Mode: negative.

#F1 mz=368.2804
High [>30%]: 99.9398	220.9491	306.2804 [C20H36NO-]	320.2599 [C20H34NO2-]	338.2705 [C20H36NO3-]
Identity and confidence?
Tentatively the lipid FA 18:1 amide of serine (C21H39NO4, [M-H]-). Confidence 0.51. RT 239 s. CE 30.

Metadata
Source: Helicoverpa armigera
Instrument: Thermo Fusion Tribrid Orbitrap
Medium: artificial diet
Method: negative mode
Treatment: artificial diet (control)
Material: whole larvae
Time: late response (48 h)
This injection: sample source: Late
Study: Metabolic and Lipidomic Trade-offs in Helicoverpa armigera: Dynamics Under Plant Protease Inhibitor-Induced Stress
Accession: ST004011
